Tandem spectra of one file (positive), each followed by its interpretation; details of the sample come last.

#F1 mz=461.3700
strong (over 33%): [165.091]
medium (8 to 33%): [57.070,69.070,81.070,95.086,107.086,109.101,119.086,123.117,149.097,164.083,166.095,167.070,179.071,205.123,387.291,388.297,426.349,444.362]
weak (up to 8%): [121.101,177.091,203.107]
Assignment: By mass alone: 123.117 C9H15+, 121.101 C9H13+, 119.086 C9H11+, 109.101 C8H13+, 107.086 C8H11+, 95.086 C7H11+, 81.070 C6H9+, 69.070 C5H9+, 57.070 C4H9+. It comes off at 340 s.

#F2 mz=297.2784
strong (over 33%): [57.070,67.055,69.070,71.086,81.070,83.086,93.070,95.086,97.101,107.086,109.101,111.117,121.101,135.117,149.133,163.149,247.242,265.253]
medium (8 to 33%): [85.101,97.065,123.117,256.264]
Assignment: Tentatively the lipid FA 18:1 methyl ester (C19H36O2, [M+H]+). It comes off at 341 s.
Peaks:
57.070: C4H9+
67.055: C5H7+
69.070: C5H9+
71.086: C5H11+
81.070: C6H9+
83.086: C6H11+
85.101: C6H13+
93.070: C7H9+
95.086: C7H11+
97.065: C6H9O+
97.101: C7H13+
107.086: C8H11+ (C11H26O2 lost)
109.101: C8H13+ (C11H24O2 lost)
111.117: C8H15+ (C11H22O2 lost)
121.101: C9H13+ (C10H24O2 lost)
123.117: C9H15+ (C10H22O2 lost)
135.117: C10H15+ (C9H22O2 lost)
149.133: C11H17+ (C8H20O2 lost)
163.149: C12H19+ (C7H18O2 lost)
247.242: C18H31+ (CH6O2 lost)
265.253: C18H33O+ (CH4O lost)

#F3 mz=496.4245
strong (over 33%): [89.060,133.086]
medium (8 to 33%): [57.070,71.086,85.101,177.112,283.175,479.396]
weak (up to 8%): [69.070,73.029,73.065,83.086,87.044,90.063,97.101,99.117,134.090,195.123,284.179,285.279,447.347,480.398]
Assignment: Tentatively 3,6,9,12,15,18-Hexaoxadotriacontan-1-ol, CCCCCCCCCCCCCCOCCOCCOCCOCCOCCOCCO or a related isomer (C26H54O7, [M+NH4]+). Class: Organooxygen compounds. It comes off at 342 s.
Structure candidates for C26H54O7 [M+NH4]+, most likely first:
3,6,9,12,15,18-Hexaoxadotriacontan-1-ol, CCCCCCCCCCCCCCOCCOCCOCCOCCOCCOCCO, p=0.58
something else, p=0.42
Peaks:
57.070: C4H9+
71.086: C5H11+
73.065: C4H9O+
85.101: C6H13+
97.101: C7H13+
283.175: C12H27O7+
479.396: C26H55O7+ (NH3 lost)

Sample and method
Sample origin: Rattus norvegicus
Mass spectrometer: Q Exactive
This injection: material: feces
Project: ONR RatStudy
Tags: Sleep Deprivation
